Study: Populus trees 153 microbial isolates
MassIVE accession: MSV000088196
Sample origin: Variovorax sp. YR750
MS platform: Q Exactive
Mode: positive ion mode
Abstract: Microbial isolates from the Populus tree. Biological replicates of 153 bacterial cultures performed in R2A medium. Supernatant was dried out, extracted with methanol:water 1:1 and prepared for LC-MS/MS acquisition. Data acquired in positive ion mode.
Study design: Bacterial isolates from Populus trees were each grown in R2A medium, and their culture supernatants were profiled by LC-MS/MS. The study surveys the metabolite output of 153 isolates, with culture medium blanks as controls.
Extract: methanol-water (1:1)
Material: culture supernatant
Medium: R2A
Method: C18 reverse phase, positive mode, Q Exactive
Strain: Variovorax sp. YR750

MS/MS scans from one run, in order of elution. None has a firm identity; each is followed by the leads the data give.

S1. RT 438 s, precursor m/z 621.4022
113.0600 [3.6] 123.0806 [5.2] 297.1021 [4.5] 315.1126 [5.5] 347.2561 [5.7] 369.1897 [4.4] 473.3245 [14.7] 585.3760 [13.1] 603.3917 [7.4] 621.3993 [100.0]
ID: Neutral losses: H2O to 603.3917. By mass alone: 123.0806 C8H11O+, 113.0600 C6H9O2+.

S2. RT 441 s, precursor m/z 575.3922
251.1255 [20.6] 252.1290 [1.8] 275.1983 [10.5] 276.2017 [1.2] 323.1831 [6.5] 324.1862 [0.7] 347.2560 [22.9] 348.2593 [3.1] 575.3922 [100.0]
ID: Likely formula C32H56O7 ([M+Na]+, ion C32H56NaO7+). Another ion of the same compound would help confirm this. (p = 0.85).
Peak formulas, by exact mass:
251.1255 C12H20NaO4+
275.1983 C16H28NaO2+
323.1831 C16H28NaO5+
347.2560 C20H36NaO3+
575.3922 precursor

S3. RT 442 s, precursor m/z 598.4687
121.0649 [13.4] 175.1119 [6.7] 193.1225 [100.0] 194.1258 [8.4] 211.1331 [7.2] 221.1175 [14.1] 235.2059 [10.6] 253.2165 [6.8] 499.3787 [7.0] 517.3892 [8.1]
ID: Ranked ion formulas (unconfirmed): C34H64NO7+ (95% of fragment height). If C34H64NO7+: peaks explained: 517.3892 C32H53O5+, 499.3787 C32H51O4+, 253.2165 C16H29O2+, 235.2059 C16H27O+, 221.1175 C13H17O3+, 211.1331 C12H19O3+, 193.1225 C12H17O2+, 175.1119 C12H15O+, 121.0649 C8H9O+.

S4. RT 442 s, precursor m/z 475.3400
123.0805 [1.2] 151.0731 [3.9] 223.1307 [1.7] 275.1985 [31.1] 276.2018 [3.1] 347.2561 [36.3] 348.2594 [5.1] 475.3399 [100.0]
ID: Likely formula C27H48O5 ([M+Na]+, ion C27H48NaO5+). Another ion of the same compound would help confirm this. (p = 0.88).
Peak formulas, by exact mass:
151.0731 C7H12NaO2+
223.1307 C11H20NaO3+
275.1985 C16H28NaO2+
347.2561 C20H36NaO3+ (C7H12O2 lost)
475.3399 precursor

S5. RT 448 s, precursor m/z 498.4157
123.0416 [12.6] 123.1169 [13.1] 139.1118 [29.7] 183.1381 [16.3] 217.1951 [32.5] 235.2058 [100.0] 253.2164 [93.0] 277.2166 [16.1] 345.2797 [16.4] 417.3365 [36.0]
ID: Likely formula C29H52O5 ([M+NH4]+, ion C29H56NO5+). (p = 0.82).
Peak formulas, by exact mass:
123.1169 C9H15+
139.1118 C9H15O+
183.1381 C11H19O2+
217.1951 C16H25+
235.2058 C16H27O+
253.2164 C16H29O2+
417.3365 C27H45O3+ (C2H11NO2 lost)

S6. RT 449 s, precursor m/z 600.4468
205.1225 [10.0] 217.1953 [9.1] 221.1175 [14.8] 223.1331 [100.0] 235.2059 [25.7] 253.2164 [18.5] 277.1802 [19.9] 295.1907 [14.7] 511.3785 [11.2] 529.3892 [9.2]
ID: Likely formula C33H58O8 ([M+NH4]+, ion C33H62NO8+). (p = 0.90).
Peak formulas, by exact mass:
205.1225 C13H17O2+
217.1953 C16H25+
221.1175 C13H17O3+
223.1331 C13H19O3+
235.2059 C16H27O+
253.2164 C16H29O2+
277.1802 C17H25O3+
295.1907 C17H27O4+
511.3785 C33H51O4+ (H11NO4 lost)
529.3892 C33H53O5+ (H9NO3 lost)

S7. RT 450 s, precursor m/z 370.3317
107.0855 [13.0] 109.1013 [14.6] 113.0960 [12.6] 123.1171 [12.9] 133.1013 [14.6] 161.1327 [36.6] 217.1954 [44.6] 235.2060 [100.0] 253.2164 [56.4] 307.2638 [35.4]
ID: By mass alone: 161.1327 C12H17+, 133.1013 C10H13+, 123.1171 C9H15+, 113.0960 C7H13O+, 109.1013 C8H13+, 107.0855 C8H11+. Ranked ion formulas (unconfirmed): C22H44NO3+ (80% of fragment height).

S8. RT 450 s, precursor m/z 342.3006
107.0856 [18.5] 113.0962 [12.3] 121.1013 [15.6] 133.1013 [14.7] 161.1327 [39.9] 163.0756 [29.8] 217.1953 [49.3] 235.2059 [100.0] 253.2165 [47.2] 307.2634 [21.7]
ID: Likely formula C20H36O3 ([M+NH4]+, ion C20H40NO3+). (p = 0.84).
Peak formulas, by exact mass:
107.0856 C8H11+
113.0962 C7H13O+
121.1013 C9H13+
133.1013 C10H13+
161.1327 C12H17+ (C8H23NO3 lost)
253.2165 C16H29O2+ (C4H11NO lost)
307.2634 C20H35O2+ (H2O + NH3 lost)

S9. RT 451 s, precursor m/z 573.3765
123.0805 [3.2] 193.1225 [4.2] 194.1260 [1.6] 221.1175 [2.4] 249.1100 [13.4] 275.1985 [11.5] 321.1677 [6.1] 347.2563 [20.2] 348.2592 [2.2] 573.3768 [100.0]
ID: Likely formula C32H54O7 ([M+Na]+, ion C32H54NaO7+). (p = 0.87).
Peak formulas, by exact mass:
123.0805 C8H11O+
193.1225 C12H17O2+
221.1175 C13H17O3+
249.1100 C12H18NaO4+
275.1985 C16H28NaO2+
321.1677 C16H26NaO5+
347.2563 C20H36NaO3+
573.3768 precursor

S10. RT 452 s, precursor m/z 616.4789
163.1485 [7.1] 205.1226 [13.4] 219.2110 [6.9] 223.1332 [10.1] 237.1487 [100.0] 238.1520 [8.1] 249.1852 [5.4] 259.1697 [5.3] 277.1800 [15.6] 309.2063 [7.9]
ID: Ranked ion formulas (unconfirmed): C34H66NO8+ (95% of fragment height). If C34H66NO8+: fragments: 309.2063 C18H29O4+, 277.1800 C17H25O3+, 259.1697 C17H23O2+, 249.1852 C16H25O2+, 237.1487 C14H21O3+, 223.1332 C13H19O3+, 219.2110 C16H27+, 205.1226 C13H17O2+, 163.1485 C12H19+.

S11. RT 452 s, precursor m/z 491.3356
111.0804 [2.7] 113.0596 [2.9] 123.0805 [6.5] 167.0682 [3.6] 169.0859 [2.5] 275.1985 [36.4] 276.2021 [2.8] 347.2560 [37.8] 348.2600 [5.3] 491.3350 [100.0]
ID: By mass alone: 123.0805 C8H11O+, 113.0596 C6H9O2+, 111.0804 C7H11O+.

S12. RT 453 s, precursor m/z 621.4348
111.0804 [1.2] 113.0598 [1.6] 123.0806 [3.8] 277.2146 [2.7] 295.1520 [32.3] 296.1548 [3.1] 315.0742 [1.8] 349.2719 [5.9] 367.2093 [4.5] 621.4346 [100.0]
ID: By mass alone: 123.0806 C8H11O+, 113.0598 C6H9O2+.

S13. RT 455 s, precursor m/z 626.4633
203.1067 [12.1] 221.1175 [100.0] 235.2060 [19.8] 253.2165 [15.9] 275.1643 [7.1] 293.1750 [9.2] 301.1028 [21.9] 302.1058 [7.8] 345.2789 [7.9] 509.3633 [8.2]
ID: Tentative composition C35H64NO8+. (p = 0.53).
Peak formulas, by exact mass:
203.1067 C13H15O2+
221.1175 C13H17O3+
235.2060 C16H27O+
253.2165 C16H29O2+
275.1643 C17H23O3+
293.1750 C17H25O4+
345.2789 C23H37O2+
509.3633 C33H49O4+ (C2H15NO4 lost)

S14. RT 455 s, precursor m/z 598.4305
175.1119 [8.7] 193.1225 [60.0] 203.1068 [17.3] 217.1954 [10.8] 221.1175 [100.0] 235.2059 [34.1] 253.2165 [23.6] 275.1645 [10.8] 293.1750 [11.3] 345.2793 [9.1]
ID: Likely formula C33H56O8 ([M+NH4]+, ion C33H60NO8+). Another ion of the same compound would help confirm this. (p = 0.89).
Peak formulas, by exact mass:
175.1119 C12H15O+
193.1225 C12H17O2+
203.1068 C13H15O2+
217.1954 C16H25+
221.1175 C13H17O3+
235.2059 C16H27O+
253.2165 C16H29O2+
275.1645 C17H23O3+
293.1750 C17H25O4+
345.2793 C23H37O2+

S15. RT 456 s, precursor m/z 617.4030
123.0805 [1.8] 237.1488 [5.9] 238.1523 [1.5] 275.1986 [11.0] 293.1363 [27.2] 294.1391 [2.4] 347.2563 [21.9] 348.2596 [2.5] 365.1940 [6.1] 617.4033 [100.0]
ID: By mass alone: 123.0805 C8H11O+.
